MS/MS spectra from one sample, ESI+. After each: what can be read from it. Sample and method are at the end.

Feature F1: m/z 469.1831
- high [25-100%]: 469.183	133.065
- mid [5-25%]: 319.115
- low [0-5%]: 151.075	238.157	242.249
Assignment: Ion formula probably C24H30NaO8+. Estimated probability 0.81. Elutes at 4.2 min.
Assigned peaks: m/z 469.183 precursor; m/z 319.115 C15H20NaO6+; m/z 133.065 C9H9O+

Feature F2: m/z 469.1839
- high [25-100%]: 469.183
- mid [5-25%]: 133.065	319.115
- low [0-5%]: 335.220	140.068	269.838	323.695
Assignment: Ion formula probably C24H30NaO8+. A better scan would help confirm this. Estimated probability 0.87. Elutes at 4.1 min.
Assigned peaks: m/z 469.183 precursor; m/z 319.115 C15H20NaO6+; m/z 133.065 C9H9O+

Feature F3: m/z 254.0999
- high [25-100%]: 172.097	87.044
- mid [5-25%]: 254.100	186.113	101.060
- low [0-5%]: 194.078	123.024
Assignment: [M+Na]+ of C10H17NO5; best candidate, uncertain: 2-[acetyl(2-acetyloxyethyl)amino]ethyl acetate, CC(=O)OCCN(CCOC(C)=O)C(C)=O. Estimated probability 0.65. Elutes at 4.2 min.
Ranked candidates for C10H17NO5 [M+Na]+: 65% 2-[acetyl(2-acetyloxyethyl)amino]ethyl acetate, CC(=O)OCCN(CCOC(C)=O)C(C)=O; 35% other
Assigned peaks: m/z 254.100 precursor; m/z 186.113 C9H16NO3+ (loss of CHNaO2); m/z 172.097 C8H14NO3+ (loss of C2H3NaO2); m/z 101.060 C5H9O2+; m/z 87.044 C4H7O2+

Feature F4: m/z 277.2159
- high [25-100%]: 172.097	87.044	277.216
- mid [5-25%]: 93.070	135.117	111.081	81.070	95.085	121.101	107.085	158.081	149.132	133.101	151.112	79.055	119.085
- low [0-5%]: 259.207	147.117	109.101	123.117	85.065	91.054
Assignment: The ion is C18H29O2+. A better scan would help confirm this. Estimated probability 0.98. Elutes at 4.2 min.
Assigned peaks: m/z 277.216 precursor; m/z 259.207 C18H27O+ (loss of H2O); m/z 151.112 C10H15O+; m/z 149.132 C11H17+; m/z 147.117 C11H15+; m/z 135.117 C10H15+; m/z 133.101 C10H13+; m/z 123.117 C9H15+; m/z 121.101 C9H13+; m/z 119.085 C9H11+; m/z 111.081 C7H11O+; m/z 109.101 C8H13+; m/z 107.085 C8H11+; m/z 95.085 C7H11+; m/z 93.070 C7H9+; m/z 91.054 C7H7+; m/z 87.044 C4H7O2+; m/z 85.065 C5H9O+; m/z 81.070 C6H9+; m/z 79.055 C6H7+

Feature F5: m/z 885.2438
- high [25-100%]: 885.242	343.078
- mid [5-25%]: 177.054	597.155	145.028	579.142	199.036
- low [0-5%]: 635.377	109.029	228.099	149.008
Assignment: Tentatively COc1cc(C=CC(=O)OCC2OC(COC(C)=O)(OC3OC(COC(C)=O)C(O)C(OC(C)=O)C3OC(C)=O)C(OC(=O)C=Cc3ccc(O)c(OC)c3)C2O)ccc1O or a related isomer (C40H46O21, [M+Na]+). Estimated probability 0.52. Elutes at 4.2 min.
Ranked candidates for C40H46O21 [M+Na]+: 30% COc1cc(C=CC(=O)OCC2OC(COC(C)=O)(OC3OC(COC(C)=O)C(OC(C)=O)C(O)C3OC(C)=O)C(OC(=O)C=Cc3ccc(O)c(OC)c3)C2O)ccc1O; 19% COc1cc(C=CC(=O)OCC2OC(COC(C)=O)(OC3OC(COC(C)=O)C(O)C(OC(C)=O)C3OC(C)=O)C(OC(=O)C=Cc3ccc(O)c(OC)c3)C2O)ccc1O; 12% COc1cc(C=CC(=O)OCC2OC(COC(C)=O)(OC3OC(COC(C)=O)C(OC(C)=O)C(OC(C)=O)C3O)C(OC(=O)C=Cc3ccc(O)c(OC)c3)C2O)ccc1O; 6% COc1cc(C=CC(=O)OCC2OC(CO)(OC3OC(COC(C)=O)C(OC(C)=O)C(OC(C)=O)C3OC(C)=O)C(OC(=O)C=Cc3ccc(O)c(OC)c3)C2O)ccc1O; 33% other
Assigned peaks: m/z 885.242 precursor; m/z 597.155 C28H30NaO13+; m/z 579.142 C19H31O20+; m/z 343.078 C16H16NaO7+; m/z 199.036 C10H8NaO3+; m/z 177.054 C10H9O3+; m/z 149.008 C4H5O6+; m/z 145.028 C9H5O2+; m/z 109.029 C6H5O2+

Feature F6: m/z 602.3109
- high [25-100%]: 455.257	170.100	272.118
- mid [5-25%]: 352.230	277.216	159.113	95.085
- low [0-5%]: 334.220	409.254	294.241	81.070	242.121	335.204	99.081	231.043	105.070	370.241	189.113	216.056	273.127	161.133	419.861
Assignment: Ion formula probably C28H48N3O9S+. A better scan would help confirm this. Estimated probability 0.81. Elutes at 4.0 min.
Assigned peaks: m/z 455.257 C23H39N2O5S+; m/z 352.230 C20H34NO2S+; m/z 334.220 C20H32NOS+; m/z 277.216 C18H29O2+; m/z 272.118 C18H14N3+; m/z 170.100 C9H16NS+; m/z 159.113 C7H15N2O2+; m/z 95.085 C7H11+

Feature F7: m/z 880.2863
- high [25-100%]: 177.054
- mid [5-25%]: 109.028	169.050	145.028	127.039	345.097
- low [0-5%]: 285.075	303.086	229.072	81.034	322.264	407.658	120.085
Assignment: Tentatively COc1cc(C=CC(=O)OCC2OC(COC(C)=O)(OC3OC(COC(C)=O)C(O)C(OC(C)=O)C3OC(C)=O)C(OC(=O)C=Cc3ccc(O)c(OC)c3)C2O)ccc1O or a related isomer (C40H46O21, [M+NH4]+). Estimated probability 0.53. Elutes at 4.2 min.
Ranked candidates for C40H46O21 [M+NH4]+: 30% COc1cc(C=CC(=O)OCC2OC(COC(C)=O)(OC3OC(COC(C)=O)C(OC(C)=O)C(O)C3OC(C)=O)C(OC(=O)C=Cc3ccc(O)c(OC)c3)C2O)ccc1O; 19% COc1cc(C=CC(=O)OCC2OC(COC(C)=O)(OC3OC(COC(C)=O)C(O)C(OC(C)=O)C3OC(C)=O)C(OC(=O)C=Cc3ccc(O)c(OC)c3)C2O)ccc1O; 9% COc1cc(C=CC(=O)OCC2OC(COC(C)=O)(OC3OC(COC(C)=O)C(OC(C)=O)C(OC(C)=O)C3O)C(OC(=O)C=Cc3ccc(O)c(OC)c3)C2O)ccc1O; 42% other
Assigned peaks: m/z 345.097 C18H17O7+; m/z 177.054 C10H9O3+; m/z 169.050 C8H9O4+; m/z 145.028 C9H5O2+; m/z 127.039 C6H7O3+; m/z 109.028 C6H5O2+

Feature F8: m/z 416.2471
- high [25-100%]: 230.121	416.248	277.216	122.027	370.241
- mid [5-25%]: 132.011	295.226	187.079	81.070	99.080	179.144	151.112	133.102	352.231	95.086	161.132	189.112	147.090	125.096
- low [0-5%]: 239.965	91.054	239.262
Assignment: Ion formula probably C21H38NO5S+. Estimated probability 0.58. Elutes at 4.0 min.
Assigned peaks: m/z 416.248 precursor; m/z 370.241 C20H36NO3S+ (loss of CH2O2); m/z 352.231 C20H34NO2S+ (loss of CH2O2 + H2O); m/z 295.226 C18H31O3+; m/z 277.216 C18H29O2+; m/z 230.121 C11H20NO2S+; m/z 189.112 C9H17O4+; m/z 187.079 C9H15O2S+; m/z 179.144 C12H19O+; m/z 161.132 C12H17+; m/z 151.112 C10H15O+; m/z 133.102 C10H13+; m/z 132.011 C4H6NO2S+; m/z 125.096 C8H13O+; m/z 122.027 C3H8NO2S+; m/z 99.080 C6H11O+; m/z 95.086 C7H11+; m/z 91.054 C7H7+; m/z 81.070 C6H9+

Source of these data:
Sample origin: Zea mays, Bacillus subtilis
Mass spectrometer: Q-Exactive
Preparation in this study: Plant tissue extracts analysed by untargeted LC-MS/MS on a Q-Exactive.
This injection: material: seed; time: time point T3
Study: Corn Time Laps II
